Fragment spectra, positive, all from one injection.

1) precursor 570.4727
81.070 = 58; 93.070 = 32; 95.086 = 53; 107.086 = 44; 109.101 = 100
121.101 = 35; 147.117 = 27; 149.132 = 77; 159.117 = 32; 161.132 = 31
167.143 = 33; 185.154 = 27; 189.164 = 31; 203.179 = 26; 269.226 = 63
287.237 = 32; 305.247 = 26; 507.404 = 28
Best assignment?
Candidate ion formulas, none certain: C33H64NO6+ 0.82. The first would be C33H60O6 as [M+NH4]+. Under C33H64NO6+: peaks explained: 507.404 C31H55O5+, 305.247 C20H33O2+, 287.237 C20H31O+, 269.226 C20H29+, 203.179 C15H23+, 189.164 C14H21+, 185.154 C11H21O2+, 167.143 C11H19O+, 161.132 C12H17+, 159.117 C12H15+, 149.132 C11H17+, 147.117 C11H15+, 121.101 C9H13+, 109.101 C8H13+, 107.086 C8H11+, 95.086 C7H11+, 93.070 C7H9+, 81.070 C6H9+. tR 432 s.

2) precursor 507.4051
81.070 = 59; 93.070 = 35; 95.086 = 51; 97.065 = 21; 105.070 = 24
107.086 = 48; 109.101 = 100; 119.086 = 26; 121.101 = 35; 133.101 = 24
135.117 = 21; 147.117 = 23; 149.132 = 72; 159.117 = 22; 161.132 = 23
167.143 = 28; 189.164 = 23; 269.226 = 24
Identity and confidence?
Tentative composition C31H55O5+. tR 432 s.
Annotated peaks: 81.070 C6H9+; 93.070 C7H9+; 95.086 C7H11+; 97.065 C6H9O+; 105.070 C8H9+; 107.086 C8H11+; 109.101 C8H13+; 119.086 C9H11+; 121.101 C9H13+; 133.101 C10H13+; 135.117 C10H15+; 147.117 C11H15+; 149.132 C11H17+; 159.117 C12H15+; 161.132 C12H17+; 167.143 C11H19O+; 189.164 C14H21+; 269.226 C20H29+

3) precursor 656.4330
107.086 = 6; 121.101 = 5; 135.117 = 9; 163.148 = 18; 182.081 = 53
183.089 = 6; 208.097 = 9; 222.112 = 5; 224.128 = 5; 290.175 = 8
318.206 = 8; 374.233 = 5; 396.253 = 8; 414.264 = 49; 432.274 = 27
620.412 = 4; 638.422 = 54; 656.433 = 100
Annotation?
Neutral losses: H2O to 638.422. Candidate ion formulas, none certain: C42H58NO5+ 0.61. Under C42H58NO5+: fragments: 638.422 C42H56NO4+, 620.412 C42H54NO3+, 432.274 C25H38NO5+, 414.264 C25H36NO4+, 396.253 C25H34NO3+, 374.233 C22H32NO4+, 318.206 C19H28NO3+, 290.175 C17H24NO3+, 224.128 C12H18NO3+, 222.112 C12H16NO3+, 208.097 C11H14NO3+, 182.081 C9H12NO3+, 163.148 C12H19+, 135.117 C10H15+, 121.101 C9H13+, 107.086 C8H11+. tR 431 s.

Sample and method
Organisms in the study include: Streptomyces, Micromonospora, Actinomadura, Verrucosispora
Acquired on: Q Exactive
Study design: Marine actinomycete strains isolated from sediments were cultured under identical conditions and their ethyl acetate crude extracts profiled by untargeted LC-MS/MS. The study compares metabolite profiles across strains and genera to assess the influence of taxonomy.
Sample: method: Q Exactive, C18, positive mode; time: 7 days; extract: ethyl acetate; strain: PTE-034; material: bacterial culture crude extract; medium: medium A1
Title: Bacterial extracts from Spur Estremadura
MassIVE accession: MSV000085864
